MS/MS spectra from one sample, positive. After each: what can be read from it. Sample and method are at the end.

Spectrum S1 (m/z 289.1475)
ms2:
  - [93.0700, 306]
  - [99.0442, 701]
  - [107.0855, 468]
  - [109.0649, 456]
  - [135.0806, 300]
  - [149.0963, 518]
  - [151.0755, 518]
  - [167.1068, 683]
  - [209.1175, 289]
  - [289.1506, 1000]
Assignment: Formula candidates: C14H25O4S+ 0.67. Top candidate: [M+H]+ of C14H24O4S. Assuming C14H25O4S+: main product ions: 209.1175 C12H17O3+, 167.1068 C10H15O2+, 151.0755 C9H11O2+, 109.0649 C7H9O+, 107.0855 C8H11+, 99.0442 C5H7O2+, 93.0700 C7H9+. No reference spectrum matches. Retention time: 82 s.

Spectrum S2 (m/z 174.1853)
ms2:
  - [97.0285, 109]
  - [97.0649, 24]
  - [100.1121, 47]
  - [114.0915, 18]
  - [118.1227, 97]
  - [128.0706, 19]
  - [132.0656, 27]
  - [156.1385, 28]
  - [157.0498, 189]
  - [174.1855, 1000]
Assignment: Ion C10H24NO+, likely [M+H]+ of C10H23NO; structure open. Retention time: 80 s.

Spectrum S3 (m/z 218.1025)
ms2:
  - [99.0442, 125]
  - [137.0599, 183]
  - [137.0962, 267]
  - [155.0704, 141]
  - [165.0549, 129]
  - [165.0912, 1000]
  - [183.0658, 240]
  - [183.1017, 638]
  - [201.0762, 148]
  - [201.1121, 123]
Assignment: Tentative composition C9H16NO5+. Much of the strong signal is not assigned to this ion. Retention time: 79 s.

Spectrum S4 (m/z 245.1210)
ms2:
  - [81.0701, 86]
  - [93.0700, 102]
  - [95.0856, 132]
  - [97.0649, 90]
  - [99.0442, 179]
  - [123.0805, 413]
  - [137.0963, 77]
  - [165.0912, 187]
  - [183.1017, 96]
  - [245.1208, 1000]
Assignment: Small ions: 137.0963 C9H13O+, 99.0442 C5H7O2+, 97.0649 C6H9O+, 95.0856 C7H11+, 93.0700 C7H9+, 81.0701 C6H9+. Formula: undetermined. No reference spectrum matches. Retention time: 80 s.

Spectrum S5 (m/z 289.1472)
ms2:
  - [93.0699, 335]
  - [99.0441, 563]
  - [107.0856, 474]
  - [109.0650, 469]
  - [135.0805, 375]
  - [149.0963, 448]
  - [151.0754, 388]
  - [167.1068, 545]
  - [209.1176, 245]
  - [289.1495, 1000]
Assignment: Formula candidates: C14H25O4S+ 0.90. Top candidate: [M+H]+ of C14H24O4S. Assuming C14H25O4S+: fragment formulas: 209.1176 C12H17O3+, 167.1068 C10H15O2+, 151.0754 C9H11O2+, 109.0650 C7H9O+, 107.0856 C8H11+, 99.0441 C5H7O2+, 93.0699 C7H9+. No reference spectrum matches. Retention time: 74 s.

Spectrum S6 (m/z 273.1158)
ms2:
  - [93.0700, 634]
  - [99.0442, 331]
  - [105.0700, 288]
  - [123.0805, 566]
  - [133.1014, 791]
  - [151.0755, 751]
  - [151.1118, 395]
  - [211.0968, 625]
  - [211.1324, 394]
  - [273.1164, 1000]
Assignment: Formula candidates: C13H21O4S+ 0.89. Top candidate: [M+H]+ of C13H20O4S. Assuming C13H21O4S+: peaks explained: 211.1324 C12H19O3+, 211.0968 C11H15O4+, 151.1118 C10H15O+, 151.0755 C9H11O2+, 105.0700 C8H9+, 99.0442 C5H7O2+, 93.0700 C7H9+. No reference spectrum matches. Retention time: 75 s.

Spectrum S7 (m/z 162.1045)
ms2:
  - [79.0545, 13]
  - [81.0701, 128, "C6H9+ loss of C2H8ClN"]
  - [98.0966, 198, "C6H12N+ loss of C2H5Cl"]
  - [116.1072, 102]
  - [126.0916, 13]
  - [126.1279, 67, "C8H16N+ loss of HCl"]
  - [127.0757, 11]
  - [134.1178, 23]
  - [144.1021, 127]
  - [162.1045, 1000, "C8H17ClN+ (precursor)"]
Assignment: Ion C8H17ClN+, likely [M+H]+ of C8H16ClN; structure open. Retention time: 73 s.

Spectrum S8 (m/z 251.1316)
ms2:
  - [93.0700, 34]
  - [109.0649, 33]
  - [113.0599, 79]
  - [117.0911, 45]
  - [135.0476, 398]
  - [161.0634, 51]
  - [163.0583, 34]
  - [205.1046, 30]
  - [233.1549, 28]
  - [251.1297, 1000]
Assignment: Formula candidates: C11H23O4S+ 0.70. Top candidate: [M+H]+ of C11H22O4S. Assuming C11H23O4S+: assigned ions: 163.0583 C10H11S+, 161.0634 C7H13O2S+, 135.0476 C5H11O2S+, 117.0911 C6H13O2+, 113.0599 C6H9O2+, 109.0649 C7H9O+, 93.0700 C7H9+. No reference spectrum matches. Retention time: 83 s.

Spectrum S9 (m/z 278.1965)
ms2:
  - [98.0966, 157, "C6H12N+ loss of C7H16O5"]
  - [103.0392, 112, "C4H7O3+ loss of C9H21NO2"]
  - [116.1070, 66, "C6H14NO+ loss of C7H14O4"]
  - [156.1386, 317, "C9H18NO+ loss of C4H10O4"]
  - [174.1491, 1000, "C9H20NO2+ loss of C4H8O3"]
  - [197.0808, 77]
  - [225.0764, 96]
  - [236.1494, 146, "C10H22NO5+ loss of C3H6"]
  - [243.0865, 82]
  - [278.1973, 337, "C13H28NO5+ (precursor)"]
Assignment: Ion C13H28NO5+, likely [M+H]+ of C13H27NO5; structure open. Retention time: 81 s.

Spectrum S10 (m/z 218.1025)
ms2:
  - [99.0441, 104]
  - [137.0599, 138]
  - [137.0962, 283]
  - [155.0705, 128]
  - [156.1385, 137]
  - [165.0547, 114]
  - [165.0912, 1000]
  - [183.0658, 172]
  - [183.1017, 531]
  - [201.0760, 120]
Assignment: Tentative composition C9H16NO5+. Much of the strong signal is not assigned to this ion. Retention time: 72 s.

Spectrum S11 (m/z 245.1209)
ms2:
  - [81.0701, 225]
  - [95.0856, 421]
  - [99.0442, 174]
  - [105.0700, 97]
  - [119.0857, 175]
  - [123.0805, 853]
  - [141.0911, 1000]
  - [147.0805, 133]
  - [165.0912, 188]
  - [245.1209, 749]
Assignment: Formula candidates: C12H21O3S+ 0.88. Assuming C12H21O3S+: assigned ions: 165.0912 C10H13O2+, 147.0805 C10H11O+, 141.0911 C8H13O2+, 119.0857 C9H11+, 105.0700 C8H9+, 99.0442 C5H7O2+, 95.0856 C7H11+, 81.0701 C6H9+. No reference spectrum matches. Retention time: 67 s.

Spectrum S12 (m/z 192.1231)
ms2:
  - [97.0649, 185, "C6H9O+ loss of C2H9NO3"]
  - [101.0598, 113, "C5H9O2+ loss of C3H9NO2"]
  - [111.0805, 291, "C7H11O+ loss of CH7NO3"]
  - [115.0755, 183, "C6H11O2+ loss of C2H7NO2"]
  - [119.0493, 1000]
  - [129.0547, 265, "C6H9O3+ loss of C2H9NO"]
  - [139.0755, 777, "C8H11O2+ loss of 2 H2O + NH3"]
  - [157.0501, 127]
  - [157.0862, 710, "C8H13O3+ loss of H2O + NH3"]
  - [175.0967, 101, "C8H15O4+ loss of NH3"]
Assignment: Ion C8H18NO4+, likely [M+NH4]+ of C8H14O4; structure open. Retention time: 78 s.

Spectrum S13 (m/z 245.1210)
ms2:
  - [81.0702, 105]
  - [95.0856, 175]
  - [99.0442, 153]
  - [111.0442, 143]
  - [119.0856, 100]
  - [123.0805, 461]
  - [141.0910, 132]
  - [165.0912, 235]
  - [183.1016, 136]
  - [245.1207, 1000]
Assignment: Formula candidates: C12H21O3S+ 0.68. Assuming C12H21O3S+: assigned ions: 183.1016 C10H15O3+, 165.0912 C10H13O2+, 141.0910 C8H13O2+, 119.0856 C9H11+, 111.0442 C6H7O2+, 99.0442 C5H7O2+, 95.0856 C7H11+, 81.0702 C6H9+. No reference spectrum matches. Retention time: 74 s.

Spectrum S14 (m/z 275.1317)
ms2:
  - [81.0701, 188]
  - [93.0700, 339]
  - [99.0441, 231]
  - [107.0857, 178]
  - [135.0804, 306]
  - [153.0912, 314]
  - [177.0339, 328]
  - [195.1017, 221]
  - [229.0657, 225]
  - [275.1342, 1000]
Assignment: Small ions: 153.0912 C9H13O2+, 107.0857 C8H11+, 99.0441 C5H7O2+, 93.0700 C7H9+, 81.0701 C6H9+. Formula: undetermined. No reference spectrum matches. Retention time: 77 s.

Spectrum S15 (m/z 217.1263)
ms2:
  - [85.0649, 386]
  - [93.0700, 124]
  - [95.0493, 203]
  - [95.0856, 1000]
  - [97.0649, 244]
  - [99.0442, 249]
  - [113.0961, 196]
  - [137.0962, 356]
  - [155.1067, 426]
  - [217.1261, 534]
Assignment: Ion C10H18NO4+, likely [M+NH4]+ of C10H14O4; structure open. The selected precursor is its M+1 isotope peak. Retention time: 84 s.

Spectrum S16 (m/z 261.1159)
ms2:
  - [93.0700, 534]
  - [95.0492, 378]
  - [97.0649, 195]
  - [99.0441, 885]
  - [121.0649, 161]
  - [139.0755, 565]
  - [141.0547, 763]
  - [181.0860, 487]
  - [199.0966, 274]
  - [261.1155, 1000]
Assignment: Formula candidates: C12H21O4S+ 0.85. Assuming C12H21O4S+: fragment formulas: 199.0966 C10H15O4+, 181.0860 C10H13O3+, 141.0547 C7H9O3+, 139.0755 C8H11O2+, 121.0649 C8H9O+, 99.0441 C5H7O2+, 97.0649 C6H9O+, 95.0492 C6H7O+, 93.0700 C7H9+. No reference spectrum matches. Retention time: 69 s.

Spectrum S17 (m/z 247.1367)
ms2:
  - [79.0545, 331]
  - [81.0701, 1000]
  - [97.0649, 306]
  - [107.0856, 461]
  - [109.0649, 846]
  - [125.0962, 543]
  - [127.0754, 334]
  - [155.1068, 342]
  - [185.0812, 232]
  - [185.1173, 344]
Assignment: Small ions: 155.1068 C9H15O2+, 127.0754 C7H11O2+, 125.0962 C8H13O+, 97.0649 C6H9O+, 81.0701 C6H9+. Formula candidates: C12H23O3S+ 0.42. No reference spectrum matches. Retention time: 74 s.

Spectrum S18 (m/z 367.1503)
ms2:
  - [144.0811, 466, "C10H10N+"]
  - [156.0810, 426, "C11H10N+"]
  - [188.0706, 346, "C11H10NO2+ loss of C6H13NO5"]
  - [202.0863, 379, "C12H12NO2+ loss of C5H11NO5"]
  - [229.0982, 574, "C13H13N2O2+ loss of C4H10O5"]
  - [230.0816, 1000, "C13H12NO3+ loss of C4H11NO4"]
  - [247.1082, 474, "C13H15N2O3+ loss of C4H8O4"]
  - [332.1146, 296]
  - [349.1029, 504]
  - [367.1514, 925, "C17H23N2O7+ (precursor)"]
Assignment: [M+H]+ of C17H22N2O7; best candidate, uncertain: Tryptophan 2-C-mannoside, NC(Cc1c(C2OC(CO)C(O)C(O)C2O)[nH]c2ccccc12)C(=O)O. Retention time: 80 s.
Chance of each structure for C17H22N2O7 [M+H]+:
- 58% Tryptophan 2-C-mannoside, NC(Cc1c(C2OC(CO)C(O)C(O)C2O)[nH]c2ccccc12)C(=O)O
- 10% O=C(O)C1Cc2c([nH]c3ccccc23)C(C(O)C(O)C(O)C(O)CO)N1
- 6% 1-beta-D-Glucopyranosyl-L-tryptophan, NC(Cc1cn(C2OC(CO)C(O)C(O)C2O)c2ccccc12)C(=O)O
- 26% something else

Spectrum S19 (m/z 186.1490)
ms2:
  - [81.0702, 241, "C6H9+ loss of C4H11NO2"]
  - [95.0856, 89, "C7H11+ loss of C3H9NO2"]
  - [104.0707, 180, "C4H10NO2+ loss of C6H10"]
  - [123.0805, 151]
  - [126.0552, 101]
  - [126.1279, 70, "C8H16N+ loss of C2H4O2"]
  - [141.0912, 124, "C8H13O2+ loss of C2H7N"]
  - [151.0755, 92]
  - [168.1014, 111]
  - [186.1490, 1000, "C10H20NO2+ (precursor)"]
Assignment: Ion C10H20NO2+, likely [M+H]+ of C10H19NO2; structure open. Retention time: 81 s.

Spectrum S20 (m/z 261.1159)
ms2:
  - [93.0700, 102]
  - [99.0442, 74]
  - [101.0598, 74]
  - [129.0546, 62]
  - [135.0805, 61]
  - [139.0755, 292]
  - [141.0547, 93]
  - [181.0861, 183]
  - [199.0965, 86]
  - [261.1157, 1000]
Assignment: Formula candidates: C12H21O4S+ 0.82. Assuming C12H21O4S+: fragments: 199.0965 C10H15O4+, 181.0861 C10H13O3+, 141.0547 C7H9O3+, 139.0755 C8H11O2+, 129.0546 C6H9O3+, 101.0598 C5H9O2+, 99.0442 C5H7O2+, 93.0700 C7H9+. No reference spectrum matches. Retention time: 81 s.

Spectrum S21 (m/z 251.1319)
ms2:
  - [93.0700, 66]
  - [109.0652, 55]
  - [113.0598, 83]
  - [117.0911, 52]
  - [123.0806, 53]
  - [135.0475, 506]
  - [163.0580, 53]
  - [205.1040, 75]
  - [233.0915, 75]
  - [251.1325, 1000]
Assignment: Small ions: 117.0911 C6H13O2+, 93.0700 C7H9+. Formula candidates: C11H23O4S+ 0.43. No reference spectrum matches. Retention time: 77 s.

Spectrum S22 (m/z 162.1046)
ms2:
  - [81.0701, 142, "C6H9+ loss of C2H8ClN"]
  - [98.0965, 458, "C6H12N+ loss of C2H5Cl"]
  - [116.1071, 224]
  - [126.0915, 30]
  - [126.1278, 61, "C8H16N+ loss of HCl"]
  - [134.1177, 50]
  - [144.1021, 298]
  - [162.1044, 1000, "C8H17ClN+ (precursor)"]
Assignment: Ion C8H17ClN+, likely [M+H]+ of C8H16ClN; structure open. Retention time: 67 s.

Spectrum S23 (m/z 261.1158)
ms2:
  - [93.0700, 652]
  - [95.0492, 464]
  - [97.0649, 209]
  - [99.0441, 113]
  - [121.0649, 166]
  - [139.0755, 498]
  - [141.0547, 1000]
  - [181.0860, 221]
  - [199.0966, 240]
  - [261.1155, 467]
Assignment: Formula candidates: C12H21O4S+ 0.87. Assuming C12H21O4S+: peaks explained: 199.0966 C10H15O4+, 181.0860 C10H13O3+, 141.0547 C7H9O3+, 139.0755 C8H11O2+, 121.0649 C8H9O+, 99.0441 C5H7O2+, 97.0649 C6H9O+, 95.0492 C6H7O+, 93.0700 C7H9+. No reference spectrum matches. Retention time: 75 s.

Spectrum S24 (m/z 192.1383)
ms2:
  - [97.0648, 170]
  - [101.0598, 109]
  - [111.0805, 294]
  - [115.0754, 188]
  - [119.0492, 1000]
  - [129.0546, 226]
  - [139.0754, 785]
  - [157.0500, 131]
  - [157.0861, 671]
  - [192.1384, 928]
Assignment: The ion is C12H18NO+. Retention time: 76 s.

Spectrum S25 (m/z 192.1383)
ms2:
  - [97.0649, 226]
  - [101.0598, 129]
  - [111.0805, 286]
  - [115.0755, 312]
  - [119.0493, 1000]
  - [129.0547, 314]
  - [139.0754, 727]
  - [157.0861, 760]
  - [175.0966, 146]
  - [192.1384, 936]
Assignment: The ion is C12H18NO+. Retention time: 83 s.

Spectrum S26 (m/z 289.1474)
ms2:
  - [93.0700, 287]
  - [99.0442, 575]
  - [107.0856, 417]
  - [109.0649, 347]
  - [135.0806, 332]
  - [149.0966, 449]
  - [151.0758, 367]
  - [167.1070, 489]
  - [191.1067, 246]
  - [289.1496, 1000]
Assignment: Formula candidates: C14H25O4S+ 0.82. Top candidate: [M+H]+ of C14H24O4S. Assuming C14H25O4S+: main product ions: 191.1067 C12H15O2+, 167.1070 C10H15O2+, 151.0758 C9H11O2+, 109.0649 C7H9O+, 107.0856 C8H11+, 99.0442 C5H7O2+, 93.0700 C7H9+. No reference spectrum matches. Retention time: 68 s.

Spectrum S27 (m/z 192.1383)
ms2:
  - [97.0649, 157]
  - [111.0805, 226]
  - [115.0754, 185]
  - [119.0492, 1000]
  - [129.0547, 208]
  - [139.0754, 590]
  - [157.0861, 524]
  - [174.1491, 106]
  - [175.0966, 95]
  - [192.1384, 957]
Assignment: The ion is C12H18NO+. Retention time: 70 s.

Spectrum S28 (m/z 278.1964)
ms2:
  - [98.0965, 178, "C6H12N+ loss of C7H16O5"]
  - [103.0391, 143, "C4H7O3+ loss of C9H21NO2"]
  - [114.0913, 58, "C6H12NO+ loss of C7H16O4"]
  - [116.1070, 68, "C6H14NO+ loss of C7H14O4"]
  - [156.1385, 320, "C9H18NO+ loss of C4H10O4"]
  - [174.1491, 1000, "C9H20NO2+ loss of C4H8O3"]
  - [225.0762, 60]
  - [236.1493, 151, "C10H22NO5+ loss of C3H6"]
  - [243.0863, 68]
  - [278.1972, 358, "C13H28NO5+ (precursor)"]
Assignment: Ion C13H28NO5+, likely [M+H]+ of C13H27NO5; structure open. Retention time: 69 s.

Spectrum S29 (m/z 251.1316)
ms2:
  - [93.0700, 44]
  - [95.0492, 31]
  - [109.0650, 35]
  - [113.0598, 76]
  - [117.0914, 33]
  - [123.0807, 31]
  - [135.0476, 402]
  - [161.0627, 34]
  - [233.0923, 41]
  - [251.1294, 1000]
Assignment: Small ions: 117.0914 C6H13O2+, 93.0700 C7H9+. Formula candidates: C11H23O4S+ 0.21. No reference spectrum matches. Retention time: 71 s.

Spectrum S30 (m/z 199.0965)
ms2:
  - [93.0700, 259, "C7H9+ loss of C3H6O4"]
  - [95.0492, 229, "C6H7O+ loss of C4H8O3"]
  - [100.0758, 1000]
  - [111.0805, 120, "C7H11O+ loss of C3H4O3"]
  - [121.0649, 173, "C8H9O+ loss of C2H6O3"]
  - [135.0806, 353]
  - [139.0755, 224, "C8H11O2+ loss of C2H4O2"]
  - [153.0912, 178, "C9H13O2+ loss of CH2O2"]
  - [163.0756, 249, "C10H11O2+ loss of 2 H2O"]
  - [181.0857, 270, "C10H13O3+ loss of H2O"]
Assignment: Ion C10H15O4+, likely [M+H]+ of C10H14O4; structure open. Retention time: 84 s.

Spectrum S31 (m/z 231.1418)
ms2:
  - [81.0701, 134, "C6H9+ loss of C6H14O2S"]
  - [93.0700, 79, "C7H9+ loss of C5H14O2S"]
  - [107.0856, 579, "C8H11+ loss of C4H12O2S"]
  - [109.0650, 101, "C7H9O+ loss of C5H14OS"]
  - [109.1013, 1000, "C8H13+ loss of C4H10O2S"]
  - [111.0806, 164, "C7H11O+ loss of C5H12OS"]
  - [127.1119, 123, "C8H15O+ loss of C4H8OS"]
  - [151.1119, 292, "C10H15O+ loss of C2H8OS"]
  - [169.1225, 173, "C10H17O2+ loss of C2H6S"]
  - [231.1421, 389, "C12H23O2S+ (precursor)"]
Assignment: Tentative composition C12H23O2S+. The call may need more than this one scan. Retention time: 78 s.

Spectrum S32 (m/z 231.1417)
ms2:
  - [81.0701, 91, "C6H9+ loss of C6H14O2S"]
  - [93.0700, 91, "C7H9+ loss of C5H14O2S"]
  - [107.0856, 1000, "C8H11+ loss of C4H12O2S"]
  - [109.0650, 78, "C7H9O+ loss of C5H14OS"]
  - [109.1013, 738, "C8H13+ loss of C4H10O2S"]
  - [111.0806, 143, "C7H11O+ loss of C5H12OS"]
  - [127.1119, 97, "C8H15O+ loss of C4H8OS"]
  - [151.1120, 415, "C10H15O+ loss of C2H8OS"]
  - [169.1225, 151, "C10H17O2+ loss of C2H6S"]
  - [231.1422, 278, "C12H23O2S+ (precursor)"]
Assignment: Tentative composition C12H23O2S+. A better scan would help confirm this. Retention time: 67 s.

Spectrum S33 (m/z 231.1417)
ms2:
  - [81.0701, 150, "C6H9+ loss of C6H14O2S"]
  - [93.0700, 79, "C7H9+ loss of C5H14O2S"]
  - [107.0856, 542, "C8H11+ loss of C4H12O2S"]
  - [109.0649, 103, "C7H9O+ loss of C5H14OS"]
  - [109.1013, 1000, "C8H13+ loss of C4H10O2S"]
  - [111.0805, 100, "C7H11O+ loss of C5H12OS"]
  - [127.1118, 67, "C8H15O+ loss of C4H8OS"]
  - [151.1119, 255, "C10H15O+ loss of C2H8OS"]
  - [169.1227, 79, "C10H17O2+ loss of C2H6S"]
  - [231.1411, 398, "C12H23O2S+ (precursor)"]
Assignment: Tentative composition C12H23O2S+. The call may need more than this one scan. Retention time: 85 s.

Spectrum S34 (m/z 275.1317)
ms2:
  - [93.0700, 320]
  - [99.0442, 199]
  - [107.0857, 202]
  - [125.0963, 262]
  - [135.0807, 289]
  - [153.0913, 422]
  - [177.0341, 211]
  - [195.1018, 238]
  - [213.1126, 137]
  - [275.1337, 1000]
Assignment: Formula candidates: C13H23O4S+ 0.73. Top candidate: [M+H]+ of C13H22O4S. Assuming C13H23O4S+: peaks explained: 213.1126 C11H17O4+, 195.1018 C11H15O3+, 153.0913 C9H13O2+, 125.0963 C8H13O+, 107.0857 C8H11+, 99.0442 C5H7O2+, 93.0700 C7H9+. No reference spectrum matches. Retention time: 72 s.

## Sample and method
Source given for the study: environmental samples
MS platform: Q Exactive
Study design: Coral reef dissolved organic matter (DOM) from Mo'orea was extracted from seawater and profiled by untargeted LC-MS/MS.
Setting: coral reef, Mo'orea
Material: seawater DOM (PPL extract)
Method: Q Exactive LC-MS/MS, PPL extract
Dataset: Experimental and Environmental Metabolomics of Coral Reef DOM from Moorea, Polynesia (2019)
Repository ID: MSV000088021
